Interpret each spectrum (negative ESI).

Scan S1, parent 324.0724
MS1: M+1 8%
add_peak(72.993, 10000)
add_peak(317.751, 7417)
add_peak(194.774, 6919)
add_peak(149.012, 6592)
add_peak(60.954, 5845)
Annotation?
Ion formula probably C14H14NO8-. Much of the strong signal is not assigned to this ion. Retention time: 7.3 min. Energy setting: 40.

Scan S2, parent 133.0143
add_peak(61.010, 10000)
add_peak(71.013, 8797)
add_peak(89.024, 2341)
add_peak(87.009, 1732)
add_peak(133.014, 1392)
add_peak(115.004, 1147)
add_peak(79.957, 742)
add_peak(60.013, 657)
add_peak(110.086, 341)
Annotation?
Composition C4H5O5-; not identified further. Confidence 1.00. The spectrum may be mixed. Retention time: 7.6 min. Energy setting: 40.
Peak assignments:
- 133.014 C4H5O5- (precursor)
- 115.004 C4H3O4-
- 89.024 C3H5O3-
- 87.009 C3H3O3-
- 71.013 C3H3O2-

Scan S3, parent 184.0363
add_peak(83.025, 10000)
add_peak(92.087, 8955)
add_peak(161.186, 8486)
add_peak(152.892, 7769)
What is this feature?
Ion formula probably C6H6N3O4-. Much of the strong signal is not assigned to this ion. The spectrum may be mixed. Retention time: 7.3 min. Energy setting: 40.

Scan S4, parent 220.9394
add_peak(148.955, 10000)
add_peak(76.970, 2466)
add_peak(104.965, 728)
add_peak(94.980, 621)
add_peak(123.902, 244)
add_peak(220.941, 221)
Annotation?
Likely inorganic or metal-containing ion. Confidence 0.80. Retention time: 7.3 min. Energy setting: 40.

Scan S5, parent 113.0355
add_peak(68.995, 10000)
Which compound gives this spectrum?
Likely formula C4H6N2O2 ([M-H]-, ion C4H5N2O2-). Much of the strong signal is not assigned to this ion. The spectrum may be mixed. Retention time: 7.7 min. Energy setting: 40.

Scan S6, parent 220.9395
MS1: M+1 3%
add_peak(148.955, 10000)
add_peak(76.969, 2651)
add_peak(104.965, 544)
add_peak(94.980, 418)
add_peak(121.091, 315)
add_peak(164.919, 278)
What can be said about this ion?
Likely inorganic or metal-containing ion. Confidence 0.80. Retention time: 7.7 min. Energy setting: 40.

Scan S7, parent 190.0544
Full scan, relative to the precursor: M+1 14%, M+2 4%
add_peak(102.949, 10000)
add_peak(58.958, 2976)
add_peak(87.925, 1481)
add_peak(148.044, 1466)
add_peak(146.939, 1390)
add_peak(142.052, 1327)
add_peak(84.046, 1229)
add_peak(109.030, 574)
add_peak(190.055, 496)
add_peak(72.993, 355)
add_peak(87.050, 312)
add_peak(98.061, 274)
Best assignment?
Composition C7H12NO3S-; not identified further. Much of the strong signal is not assigned to this ion. Retention time: 7.3 min. Energy setting: 40.

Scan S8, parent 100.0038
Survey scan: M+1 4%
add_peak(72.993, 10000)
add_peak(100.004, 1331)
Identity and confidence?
Likely formula C3H3NO3 ([M-H]-, ion C3H2NO3-). This scan alone may not settle the call. Confidence 0.72. Retention time: 7.3 min. Energy setting: 40.
Peak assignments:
- 100.004 C3H2NO3- (precursor)
- 72.993 C2HO3-
Chance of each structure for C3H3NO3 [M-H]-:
- 4-hydroxy-2H-1,2-oxazol-5-one, O=c1o[nH]cc1O: 8%
- 2-cyano-2-hydroxyacetic acid, N#CC(O)C(=O)O (in silico): 5%
- 1,3-oxazole-4,5-diol, Oc1ncoc1O: 3%
- not listed: 84%

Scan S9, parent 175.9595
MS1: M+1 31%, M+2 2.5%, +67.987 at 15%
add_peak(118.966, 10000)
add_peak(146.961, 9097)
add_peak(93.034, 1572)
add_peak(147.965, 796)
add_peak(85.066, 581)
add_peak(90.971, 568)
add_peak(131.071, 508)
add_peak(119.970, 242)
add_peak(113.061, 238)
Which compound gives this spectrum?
Likely inorganic or metal-containing ion. Confidence 0.80. Retention time: 7.5 min. Energy setting: 40.

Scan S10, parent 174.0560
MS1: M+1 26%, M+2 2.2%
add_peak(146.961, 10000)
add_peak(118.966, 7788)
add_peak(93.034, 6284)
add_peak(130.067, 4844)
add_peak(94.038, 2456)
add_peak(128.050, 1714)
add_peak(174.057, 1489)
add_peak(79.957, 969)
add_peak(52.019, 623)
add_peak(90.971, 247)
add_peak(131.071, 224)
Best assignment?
Composition C10H8NO2-; not identified further. Much of the strong signal is not assigned to this ion. Retention time: 7.6 min. Energy setting: 40.

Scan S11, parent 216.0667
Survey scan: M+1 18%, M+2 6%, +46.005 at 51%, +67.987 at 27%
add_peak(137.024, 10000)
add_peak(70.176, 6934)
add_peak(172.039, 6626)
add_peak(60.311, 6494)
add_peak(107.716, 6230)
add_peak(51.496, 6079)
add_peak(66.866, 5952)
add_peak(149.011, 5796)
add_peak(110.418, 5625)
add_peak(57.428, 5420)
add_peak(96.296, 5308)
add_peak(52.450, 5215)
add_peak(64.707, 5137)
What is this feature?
Ion formula probably C12H10NO3-. This scan alone may not settle the call. Much of the strong signal is not assigned to this ion. Retention time: 7.5 min. Energy setting: 40.

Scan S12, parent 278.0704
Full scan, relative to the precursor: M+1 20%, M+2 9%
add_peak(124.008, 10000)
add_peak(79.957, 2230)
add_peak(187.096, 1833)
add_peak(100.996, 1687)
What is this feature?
Ion formula probably C10H16NO6S-. Confidence 0.62. Retention time: 7.2 min. Energy setting: 40.
Peak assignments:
- 124.008 C2H6NO3S-

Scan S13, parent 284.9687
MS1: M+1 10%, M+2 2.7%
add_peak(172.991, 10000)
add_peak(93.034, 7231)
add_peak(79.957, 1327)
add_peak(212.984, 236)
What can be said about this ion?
Ion formula probably C8H6NaO8S-. Another ion of the same compound would help confirm this. Confidence 0.75. Retention time: 7.4 min. Energy setting: 40.
Peak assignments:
- 172.991 C6H5O4S-
- 93.034 C6H5O-

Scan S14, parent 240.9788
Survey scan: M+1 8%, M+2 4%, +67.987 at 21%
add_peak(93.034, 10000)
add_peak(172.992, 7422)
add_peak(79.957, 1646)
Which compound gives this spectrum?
[M-H+HCOONa]- of C6H6O4S, probably Phenylsulfate, O=S(=O)(O)Oc1ccccc1. Another ion of the same compound would help confirm this. Confidence 0.74. Retention time: 7.4 min. Energy setting: 40.
Peak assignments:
- 172.992 C6H5O4S-
- 93.034 C6H5O-

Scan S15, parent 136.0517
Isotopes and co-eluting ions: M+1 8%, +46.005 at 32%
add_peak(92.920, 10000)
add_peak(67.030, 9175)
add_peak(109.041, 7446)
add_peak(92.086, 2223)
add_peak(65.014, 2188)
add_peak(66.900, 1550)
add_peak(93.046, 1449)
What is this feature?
Likely formula C6H7N3O ([M-H]-, ion C6H6N3O-). Confidence 0.72. Retention time: 7.1 min. Energy setting: 40.
Peak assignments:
- 109.041 C5H5N2O-
- 93.046 C5H5N2-
- 67.030 C3H3N2-
- 65.014 C3HN2-

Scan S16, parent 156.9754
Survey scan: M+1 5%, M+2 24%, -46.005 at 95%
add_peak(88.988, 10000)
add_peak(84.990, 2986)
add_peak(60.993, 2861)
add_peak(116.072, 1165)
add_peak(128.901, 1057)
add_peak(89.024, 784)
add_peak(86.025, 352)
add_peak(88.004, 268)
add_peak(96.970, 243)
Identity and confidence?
Likely magnesium adduct ion: MgC5H2O3Na-. Confidence 0.51. Retention time: 7.1 min. Energy setting: 40.

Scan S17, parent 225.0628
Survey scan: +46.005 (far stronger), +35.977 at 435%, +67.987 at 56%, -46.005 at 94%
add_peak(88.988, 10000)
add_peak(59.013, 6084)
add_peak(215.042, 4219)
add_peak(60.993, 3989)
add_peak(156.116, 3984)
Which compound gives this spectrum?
Ion formula probably C8H9N4O4-. Confidence 0.54. Retention time: 7.7 min. Energy setting: 40.
Peak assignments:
- 88.988 C2HO4-
- 60.993 CHO3-
- 59.013 C2H3O2-

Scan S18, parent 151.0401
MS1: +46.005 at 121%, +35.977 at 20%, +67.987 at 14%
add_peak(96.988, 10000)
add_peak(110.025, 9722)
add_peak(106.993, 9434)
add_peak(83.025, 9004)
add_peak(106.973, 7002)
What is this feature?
Ion formula probably C8H7O3-. Much of the strong signal is not assigned to this ion. Retention time: 7.5 min. Energy setting: 40.

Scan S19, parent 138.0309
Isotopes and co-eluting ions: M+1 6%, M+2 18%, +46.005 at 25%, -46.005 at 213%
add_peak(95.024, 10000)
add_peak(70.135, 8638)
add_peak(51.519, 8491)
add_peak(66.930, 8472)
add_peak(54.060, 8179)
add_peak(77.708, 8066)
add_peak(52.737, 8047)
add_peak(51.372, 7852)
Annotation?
Composition C5H4N3O2-; not identified further. Much of the strong signal is not assigned to this ion. Retention time: 7.5 min. Energy setting: 40.

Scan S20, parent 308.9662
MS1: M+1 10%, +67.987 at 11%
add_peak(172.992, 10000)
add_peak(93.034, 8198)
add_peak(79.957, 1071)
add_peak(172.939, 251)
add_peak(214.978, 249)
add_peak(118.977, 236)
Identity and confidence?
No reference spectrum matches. Formula candidates: C13H7Cl2N2OS-, score 0.10. Retention time: 7.4 min. Energy setting: 40.

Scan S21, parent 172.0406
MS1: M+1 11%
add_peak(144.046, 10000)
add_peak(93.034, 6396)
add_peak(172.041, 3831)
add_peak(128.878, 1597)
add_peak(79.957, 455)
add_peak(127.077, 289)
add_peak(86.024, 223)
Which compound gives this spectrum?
Likely formula C10H7NO2 ([M-H]-, ion C10H6NO2-). Confidence 0.90. Retention time: 7.7 min. Energy setting: 40.
Peak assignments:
- 172.041 C10H6NO2- (precursor)
- 144.046 C9H6NO-

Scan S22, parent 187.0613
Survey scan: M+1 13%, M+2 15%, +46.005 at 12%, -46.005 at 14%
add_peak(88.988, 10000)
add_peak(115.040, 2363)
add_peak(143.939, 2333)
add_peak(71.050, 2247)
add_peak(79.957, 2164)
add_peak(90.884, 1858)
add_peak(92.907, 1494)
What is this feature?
Ion formula probably C8H11O5-. Confidence 0.74. Retention time: 7.3 min. Energy setting: 40.
Peak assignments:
- 115.040 C5H7O3-
- 88.988 C2HO4-
- 71.050 C4H7O-

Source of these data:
Species: Canis lupus familiaris
MS platform: Thermo Q Exactive Orbitrap
Material: serum
Sample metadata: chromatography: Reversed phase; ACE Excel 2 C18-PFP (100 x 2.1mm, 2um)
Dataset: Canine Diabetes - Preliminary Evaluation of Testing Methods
